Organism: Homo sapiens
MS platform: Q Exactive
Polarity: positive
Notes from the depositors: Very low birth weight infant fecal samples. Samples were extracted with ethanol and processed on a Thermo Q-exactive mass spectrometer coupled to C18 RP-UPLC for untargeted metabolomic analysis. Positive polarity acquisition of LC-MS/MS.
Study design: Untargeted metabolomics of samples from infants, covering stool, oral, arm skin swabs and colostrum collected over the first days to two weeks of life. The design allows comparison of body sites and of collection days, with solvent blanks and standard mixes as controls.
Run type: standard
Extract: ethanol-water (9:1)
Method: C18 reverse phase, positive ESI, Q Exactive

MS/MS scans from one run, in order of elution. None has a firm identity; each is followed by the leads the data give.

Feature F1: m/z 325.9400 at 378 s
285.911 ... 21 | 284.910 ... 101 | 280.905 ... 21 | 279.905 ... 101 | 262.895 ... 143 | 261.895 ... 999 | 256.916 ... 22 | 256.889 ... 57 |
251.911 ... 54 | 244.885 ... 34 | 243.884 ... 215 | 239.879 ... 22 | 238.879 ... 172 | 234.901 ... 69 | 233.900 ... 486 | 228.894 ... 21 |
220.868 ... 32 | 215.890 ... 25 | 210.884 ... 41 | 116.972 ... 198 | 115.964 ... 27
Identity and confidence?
Reads as inorganic or metal-containing ion.

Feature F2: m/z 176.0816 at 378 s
176.081 ... 999 (C9H10N3O+ (precursor)) | 158.071 ... 105 (C9H8N3+ (loss of H2O)) | 153.937 ... 167 | 151.941 ... 167 | 150.065 ... 24 (C7H8N3O+ (loss of C2H2)) | 149.108 ... 23 | 149.082 ... 44 | 149.071 ... 32 (C8H9N2O+ (loss of HCN)) |
148.086 ... 22 (C8H10N3+ (loss of CO)) | 136.099 ... 33 | 136.087 ... 33 | 136.050 ... 26 (C6H6N3O+ (loss of C3H4)) | 135.926 ... 31 | 135.091 ... 72 | 135.067 ... 68 | 135.056 ... 24 (C7H7N2O+ (loss of C2H3N)) |
135.032 ... 25 | 134.071 ... 174 (C7H8N3+ (loss of C2H2O)) | 133.930 ... 40 | 133.076 ... 88 (C8H9N2+ (loss of HNCO)) | 118.005 ... 26 | 116.972 ... 19 | 107.060 ... 26 (C6H7N2+ (loss of C3H3NO)) | 93.045 ... 29 (C5H5N2+ (loss of C4H5NO)) |
87.044 ... 92 | 62.016 ... 17 | 61.978 ... 16
What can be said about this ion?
Best ion formula, uncertain: C9H10N3O+.

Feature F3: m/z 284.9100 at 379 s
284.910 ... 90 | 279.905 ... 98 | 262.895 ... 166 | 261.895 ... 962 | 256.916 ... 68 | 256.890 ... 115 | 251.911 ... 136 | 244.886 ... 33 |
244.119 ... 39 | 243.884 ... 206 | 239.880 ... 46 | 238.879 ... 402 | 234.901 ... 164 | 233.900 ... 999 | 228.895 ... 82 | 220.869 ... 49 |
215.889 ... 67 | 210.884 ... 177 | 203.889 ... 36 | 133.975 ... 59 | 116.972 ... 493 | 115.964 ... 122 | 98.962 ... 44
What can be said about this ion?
Reads as inorganic or metal-containing ion.

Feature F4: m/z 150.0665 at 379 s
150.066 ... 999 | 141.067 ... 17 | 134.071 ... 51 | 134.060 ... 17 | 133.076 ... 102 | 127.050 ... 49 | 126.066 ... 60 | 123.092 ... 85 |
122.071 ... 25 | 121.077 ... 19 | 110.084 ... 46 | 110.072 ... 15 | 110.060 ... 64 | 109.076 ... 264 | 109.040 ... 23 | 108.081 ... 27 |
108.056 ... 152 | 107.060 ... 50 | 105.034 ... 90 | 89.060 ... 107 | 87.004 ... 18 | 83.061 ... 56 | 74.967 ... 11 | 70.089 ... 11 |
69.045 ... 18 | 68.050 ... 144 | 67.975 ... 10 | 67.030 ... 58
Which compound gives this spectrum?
Best ion formula, uncertain: C7H8N3O+.

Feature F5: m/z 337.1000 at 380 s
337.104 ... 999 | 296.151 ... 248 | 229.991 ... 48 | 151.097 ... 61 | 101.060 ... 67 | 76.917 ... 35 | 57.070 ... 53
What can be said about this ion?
Best ion formula, uncertain: C27H13+. May be an in-source fragment.

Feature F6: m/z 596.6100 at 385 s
566.565 ... 104 (C35H72N3O2+ (loss of C2H6)) | 565.567 ... 274 (C36H73N2O2+ (loss of CH5N)) | 558.616 ... 61 | 521.977 ... 64 | 443.893 ... 67 | 338.006 ... 66 | 327.337 ... 97 (C20H43N2O+) | 311.313 ... 235 |
310.309 ... 999 (C20H40NO+) | 309.326 ... 267 (C20H41N2+) | 299.305 ... 254 (C18H39N2O+) | 283.284 ... 132 | 282.278 ... 988 (C18H36NO+) | 281.295 ... 460 (C18H37N2+) | 270.051 ... 59 | 213.170 ... 72 |
89.060 ... 70 | 51.953 ... 46
Best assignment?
Best ion formula, uncertain: C37H78N3O2+.
Ranked candidates for C37H74N2O2 [M+NH4]+: 0.50 N-[2-(heptadecanoylamino)ethyl]octadecanamide, CCCCCCCCCCCCCCCCCC(=O)NCCNC(=O)CCCCCCCCCCCCCCCC; 0.50 other

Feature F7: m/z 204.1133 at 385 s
204.113 ... 999 (C11H14N3O+ (precursor)) | 188.082 ... 96 (C10H10N3O+ (loss of CH4)) | 187.098 ... 209 | 186.103 ... 104 (C11H12N3+ (loss of H2O)) | 176.107 ... 52 | 164.081 ... 173 (C8H10N3O+ (loss of C3H4)) | 164.039 ... 50 | 163.123 ... 56 |
163.098 ... 524 | 163.086 ... 175 (C9H11N2O+ (loss of C2H3N)) | 162.997 ... 95 | 162.907 ... 175 | 162.102 ... 394 (C9H12N3+ (loss of C2H2O)) | 162.043 ... 270 | 160.087 ... 64 (C9H10N3+ (loss of C2H4O)) | 159.092 ... 48 (C10H11N2+ (loss of CH3NO)) |
146.071 ... 61 (C8H8N3+ (loss of C3H6O)) | 139.026 ... 48 | 138.055 ... 48 | 124.088 ... 65 (C6H10N3+ (loss of C5H4O)) | 122.072 ... 92 (C6H8N3+ (loss of C5H6O)) | 121.076 ... 200 (C7H9N2+ (loss of C4H5NO)) | 116.952 ... 51 | 109.076 ... 61 (C6H9N2+ (loss of C5H5NO)) |
101.966 ... 45 | 90.977 ... 89 | 64.978 ... 47 | 59.061 ... 38 (C2H7N2+)
Annotation?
Best ion formula, uncertain: C11H14N3O+.

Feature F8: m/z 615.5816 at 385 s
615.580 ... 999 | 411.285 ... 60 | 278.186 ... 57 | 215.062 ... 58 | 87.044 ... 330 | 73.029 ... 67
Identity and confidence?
Reads as inorganic or metal-containing ion. This scan alone may not settle the call.

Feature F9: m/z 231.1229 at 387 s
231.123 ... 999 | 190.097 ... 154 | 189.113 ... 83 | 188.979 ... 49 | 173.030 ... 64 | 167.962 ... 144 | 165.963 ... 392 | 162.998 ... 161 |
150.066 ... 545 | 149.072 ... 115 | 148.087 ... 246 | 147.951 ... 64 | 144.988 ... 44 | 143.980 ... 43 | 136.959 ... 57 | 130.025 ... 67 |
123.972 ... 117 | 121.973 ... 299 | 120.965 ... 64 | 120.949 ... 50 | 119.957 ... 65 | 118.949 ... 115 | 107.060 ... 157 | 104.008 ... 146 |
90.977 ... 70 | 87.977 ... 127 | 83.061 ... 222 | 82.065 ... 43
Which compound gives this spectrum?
Best ion formula, uncertain: C12H15N4O+. This scan alone may not settle the call.

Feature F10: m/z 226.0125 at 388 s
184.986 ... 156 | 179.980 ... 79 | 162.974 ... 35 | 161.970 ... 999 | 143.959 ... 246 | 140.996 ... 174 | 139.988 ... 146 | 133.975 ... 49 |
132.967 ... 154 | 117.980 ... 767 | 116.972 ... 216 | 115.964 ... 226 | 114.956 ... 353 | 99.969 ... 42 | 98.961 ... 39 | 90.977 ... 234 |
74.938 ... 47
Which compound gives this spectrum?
Reads as inorganic or metal-containing ion.

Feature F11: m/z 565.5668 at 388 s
565.568 ... 88 (C36H73N2O2+ (precursor)) | 328.340 ... 46 | 327.337 ... 206 (C20H43N2O+) | 311.313 ... 177 | 310.309 ... 919 (C20H40NO+) | 309.326 ... 281 (C20H41N2+) | 300.308 ... 35 | 299.305 ... 209 (C18H39N2O+) |
283.282 ... 185 | 282.278 ... 999 (C18H36NO+) | 281.295 ... 299 (C18H37N2+) | 61.076 ... 20
Which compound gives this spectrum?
[M+H]+ of C36H72N2O2; probably N-[2-(hexadecanoylamino)ethyl]octadecanamide, CCCCCCCCCCCCCCCCCC(=O)NCCNC(=O)CCCCCCCCCCCCCCC or a near isomer.
Ranked candidates for C36H72N2O2 [M+H]+: 0.73 N-[2-(hexadecanoylamino)ethyl]octadecanamide, CCCCCCCCCCCCCCCCCC(=O)NCCNC(=O)CCCCCCCCCCCCCCC; 0.27 other

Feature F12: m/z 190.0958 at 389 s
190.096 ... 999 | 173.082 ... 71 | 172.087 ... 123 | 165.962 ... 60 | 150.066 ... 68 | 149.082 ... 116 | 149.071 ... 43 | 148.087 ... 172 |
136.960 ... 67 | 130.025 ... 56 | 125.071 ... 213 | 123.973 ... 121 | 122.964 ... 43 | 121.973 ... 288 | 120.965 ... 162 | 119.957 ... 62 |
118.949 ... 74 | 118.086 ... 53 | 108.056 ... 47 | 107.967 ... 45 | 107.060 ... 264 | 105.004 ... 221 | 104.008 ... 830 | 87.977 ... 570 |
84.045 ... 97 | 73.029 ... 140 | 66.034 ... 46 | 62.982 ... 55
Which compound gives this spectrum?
Fragments with one fitting formula: 118.086 C5H12NO2+, 84.045 C4H6NO+, 66.034 C4H4N+.

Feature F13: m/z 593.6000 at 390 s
593.596 ... 45 (C38H77N2O2+ (precursor)) | 328.340 ... 43 | 327.337 ... 231 (C20H43N2O+) | 311.313 ... 219 | 310.309 ... 999 (C20H40NO+) | 309.326 ... 424 (C20H41N2+)
Identity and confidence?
[M+H]+ of C38H76N2O2; probably CCCCCCCCCCCCCCCCCC(=O)NCCNC(=O)CCCCCCCCCCCCCCCCC or a near isomer.
Ranked candidates for C38H76N2O2 [M+H]+: 0.75 CCCCCCCCCCCCCCCCCC(=O)NCCNC(=O)CCCCCCCCCCCCCCCCC; 0.25 other

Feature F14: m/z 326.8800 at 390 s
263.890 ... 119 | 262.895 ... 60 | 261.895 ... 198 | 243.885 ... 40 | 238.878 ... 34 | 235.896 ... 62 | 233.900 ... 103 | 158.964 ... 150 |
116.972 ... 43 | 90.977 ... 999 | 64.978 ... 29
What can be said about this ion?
Reads as inorganic or metal-containing ion.

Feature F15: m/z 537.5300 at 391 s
437.308 ... 23 | 311.045 ... 29 | 299.306 ... 258 (C18H39N2O+) | 299.060 ... 45 | 283.283 ... 176 | 282.278 ... 999 (C18H36NO+) | 281.295 ... 305 (C18H37N2+) | 167.054 ... 25 |
87.977 ... 20 | 71.086 ... 22 | 64.978 ... 40
Best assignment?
[M+H]+ of C34H68N2O2; probably N-[2-(hexadecanoylamino)ethyl]hexadecanamide, CCCCCCCCCCCCCCCC(=O)NCCNC(=O)CCCCCCCCCCCCCCC or a near isomer.
Ranked candidates for C34H68N2O2 [M+H]+: 0.72 N-[2-(hexadecanoylamino)ethyl]hexadecanamide, CCCCCCCCCCCCCCCC(=O)NCCNC(=O)CCCCCCCCCCCCCCC; 0.04 2-hexyl-N-[2-(2-hexyldecanoylamino)ethyl]decanamide, CCCCCCCCC(CCCCCC)C(=O)NCCNC(=O)C(CCCCCC)CCCCCCCC; 0.24 other
